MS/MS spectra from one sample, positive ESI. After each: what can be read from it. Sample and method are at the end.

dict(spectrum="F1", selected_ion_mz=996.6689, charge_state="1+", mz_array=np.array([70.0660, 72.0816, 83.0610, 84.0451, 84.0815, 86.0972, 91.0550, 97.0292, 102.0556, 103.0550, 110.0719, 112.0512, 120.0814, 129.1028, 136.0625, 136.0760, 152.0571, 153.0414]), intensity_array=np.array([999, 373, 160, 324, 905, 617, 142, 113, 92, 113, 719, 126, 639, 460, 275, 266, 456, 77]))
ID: By mass alone: 136.0625 C5H6N5+, 120.0814 C8H10N+, 112.0512 C4H6N3O+, 110.0719 C5H8N3+, 103.0550 C8H7+, 102.0556 C4H8NO2+, 97.0292 C5H5O2+, 91.0550 C7H7+, 86.0972 C5H12N+, 84.0815 C5H10N+, 84.0451 C4H6NO+, 83.0610 C4H7N2+, 72.0816 C4H10N+, 70.0660 C4H8N+. Often a marker: 136.0625 (protonated adenine), 120.0814 (phenylalanine immonium), 110.0719 (histidine immonium); isomers are possible. Retention time: 2.5 min.

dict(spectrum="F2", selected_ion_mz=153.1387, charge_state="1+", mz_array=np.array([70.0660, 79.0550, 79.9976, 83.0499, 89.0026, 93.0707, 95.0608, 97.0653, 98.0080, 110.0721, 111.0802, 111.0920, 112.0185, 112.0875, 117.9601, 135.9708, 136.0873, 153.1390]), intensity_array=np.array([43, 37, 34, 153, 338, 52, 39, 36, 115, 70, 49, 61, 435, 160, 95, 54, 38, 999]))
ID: Ion formula probably C9H17N2+. This ion alone may not settle the call. Some main peaks are unassigned, so the spectrum may be mixed. Retention time: 3.7 min.

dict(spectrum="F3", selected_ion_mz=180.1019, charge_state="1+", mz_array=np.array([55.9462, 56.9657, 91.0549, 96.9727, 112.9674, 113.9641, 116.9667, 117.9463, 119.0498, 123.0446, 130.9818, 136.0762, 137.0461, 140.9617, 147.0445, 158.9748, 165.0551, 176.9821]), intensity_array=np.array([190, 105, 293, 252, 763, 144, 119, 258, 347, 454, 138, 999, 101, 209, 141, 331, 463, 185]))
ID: The ion is C10H14NO2+. Some main peaks are unassigned, so the spectrum may be mixed. Retention time: 0.7 min.

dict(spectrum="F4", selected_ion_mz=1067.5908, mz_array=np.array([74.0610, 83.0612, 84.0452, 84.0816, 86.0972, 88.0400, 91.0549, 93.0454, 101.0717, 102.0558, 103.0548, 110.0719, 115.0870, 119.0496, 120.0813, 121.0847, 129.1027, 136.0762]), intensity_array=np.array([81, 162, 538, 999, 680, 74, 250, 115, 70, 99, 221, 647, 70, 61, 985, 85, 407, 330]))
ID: By mass alone: 120.0813 C8H10N+, 115.0870 C5H11N2O+, 110.0719 C5H8N3+, 103.0548 C8H7+, 102.0558 C4H8NO2+, 101.0717 C4H9N2O+, 93.0454 C5H5N2+, 91.0549 C7H7+, 88.0400 C3H6NO2+, 86.0972 C5H12N+, 84.0816 C5H10N+, 84.0452 C4H6NO+, 83.0612 C4H7N2+, 74.0610 C3H8NO+. Often a marker: 120.0813 (phenylalanine immonium), 110.0719 (histidine immonium), 91.0549 (benzyl or tropylium); isomers are possible. Retention time: 2.5 min.

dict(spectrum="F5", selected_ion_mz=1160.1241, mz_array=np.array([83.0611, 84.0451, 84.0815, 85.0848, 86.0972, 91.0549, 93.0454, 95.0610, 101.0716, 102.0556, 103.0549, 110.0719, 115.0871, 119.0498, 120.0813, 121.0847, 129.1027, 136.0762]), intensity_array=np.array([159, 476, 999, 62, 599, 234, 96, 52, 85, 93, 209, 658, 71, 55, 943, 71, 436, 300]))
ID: By mass alone: 120.0813 C8H10N+, 115.0871 C5H11N2O+, 110.0719 C5H8N3+, 103.0549 C8H7+, 102.0556 C4H8NO2+, 101.0716 C4H9N2O+, 95.0610 C5H7N2+, 93.0454 C5H5N2+, 91.0549 C7H7+, 86.0972 C5H12N+, 84.0815 C5H10N+, 84.0451 C4H6NO+, 83.0611 C4H7N2+. Often a marker: 120.0813 (phenylalanine immonium), 110.0719 (histidine immonium), 91.0549 (benzyl or tropylium); isomers are possible. Retention time: 2.5 min.

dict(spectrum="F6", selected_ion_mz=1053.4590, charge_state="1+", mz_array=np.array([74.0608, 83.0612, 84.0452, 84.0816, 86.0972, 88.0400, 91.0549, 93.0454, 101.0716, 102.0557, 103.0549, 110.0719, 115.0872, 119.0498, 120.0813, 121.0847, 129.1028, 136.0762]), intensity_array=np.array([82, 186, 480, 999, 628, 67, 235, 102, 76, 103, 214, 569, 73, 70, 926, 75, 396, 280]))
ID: By mass alone: 120.0813 C8H10N+, 115.0872 C5H11N2O+, 110.0719 C5H8N3+, 103.0549 C8H7+, 102.0557 C4H8NO2+, 101.0716 C4H9N2O+, 93.0454 C5H5N2+, 91.0549 C7H7+, 88.0400 C3H6NO2+, 86.0972 C5H12N+, 84.0816 C5H10N+, 84.0452 C4H6NO+, 83.0612 C4H7N2+, 74.0608 C3H8NO+. Often a marker: 120.0813 (phenylalanine immonium), 110.0719 (histidine immonium), 91.0549 (benzyl or tropylium); isomers are possible. Retention time: 2.5 min.

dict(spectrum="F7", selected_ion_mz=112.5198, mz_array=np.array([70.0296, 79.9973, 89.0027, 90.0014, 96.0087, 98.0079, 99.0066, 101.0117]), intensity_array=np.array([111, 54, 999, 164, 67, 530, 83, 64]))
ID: Not annotated. Retention time: 6.0 min.

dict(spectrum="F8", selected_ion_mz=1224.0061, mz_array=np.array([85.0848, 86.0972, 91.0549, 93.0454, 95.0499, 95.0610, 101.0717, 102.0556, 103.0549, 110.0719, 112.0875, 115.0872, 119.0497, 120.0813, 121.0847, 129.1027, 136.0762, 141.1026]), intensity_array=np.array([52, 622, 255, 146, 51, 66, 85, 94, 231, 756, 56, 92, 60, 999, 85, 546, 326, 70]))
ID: By mass alone: 120.0813 C8H10N+, 115.0872 C5H11N2O+, 112.0875 C5H10N3+, 110.0719 C5H8N3+, 103.0549 C8H7+, 102.0556 C4H8NO2+, 101.0717 C4H9N2O+, 95.0610 C5H7N2+, 95.0499 C6H7O+, 93.0454 C5H5N2+, 91.0549 C7H7+, 86.0972 C5H12N+. Often a marker: 120.0813 (phenylalanine immonium), 110.0719 (histidine immonium), 91.0549 (benzyl or tropylium); isomers are possible. Retention time: 2.5 min.

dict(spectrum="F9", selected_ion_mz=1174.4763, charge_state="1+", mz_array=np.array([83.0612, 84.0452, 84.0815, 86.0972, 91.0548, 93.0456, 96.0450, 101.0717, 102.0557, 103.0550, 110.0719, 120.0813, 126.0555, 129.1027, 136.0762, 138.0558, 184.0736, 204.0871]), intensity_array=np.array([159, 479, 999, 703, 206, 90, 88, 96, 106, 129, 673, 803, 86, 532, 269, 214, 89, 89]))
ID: By mass alone: 138.0558 C7H8NO2+, 120.0813 C8H10N+, 110.0719 C5H8N3+, 103.0550 C8H7+, 102.0557 C4H8NO2+, 101.0717 C4H9N2O+, 96.0450 C5H6NO+, 93.0456 C5H5N2+, 91.0548 C7H7+, 86.0972 C5H12N+, 84.0815 C5H10N+, 84.0452 C4H6NO+, 83.0612 C4H7N2+. Often a marker: 120.0813 (phenylalanine immonium), 110.0719 (histidine immonium), 91.0548 (benzyl or tropylium); isomers are possible. Retention time: 2.8 min.

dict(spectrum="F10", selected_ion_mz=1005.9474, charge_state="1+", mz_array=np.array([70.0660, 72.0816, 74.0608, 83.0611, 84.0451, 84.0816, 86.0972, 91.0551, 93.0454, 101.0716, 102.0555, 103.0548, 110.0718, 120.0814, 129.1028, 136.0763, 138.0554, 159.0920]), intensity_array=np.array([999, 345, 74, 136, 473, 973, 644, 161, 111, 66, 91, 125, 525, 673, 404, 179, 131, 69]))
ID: By mass alone: 159.0920 C10H11N2+, 129.1028 C6H13N2O+, 120.0814 C8H10N+, 110.0718 C5H8N3+, 103.0548 C8H7+, 102.0555 C4H8NO2+, 101.0716 C4H9N2O+, 93.0454 C5H5N2+, 91.0551 C7H7+, 86.0972 C5H12N+, 84.0816 C5H10N+, 84.0451 C4H6NO+, 83.0611 C4H7N2+, 74.0608 C3H8NO+, 72.0816 C4H10N+, 70.0660 C4H8N+. Often a marker: 120.0814 (phenylalanine immonium), 110.0718 (histidine immonium), 91.0551 (benzyl or tropylium); isomers are possible. Retention time: 2.5 min.

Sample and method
Mass spectrometer: Q Exactive Plus
Sample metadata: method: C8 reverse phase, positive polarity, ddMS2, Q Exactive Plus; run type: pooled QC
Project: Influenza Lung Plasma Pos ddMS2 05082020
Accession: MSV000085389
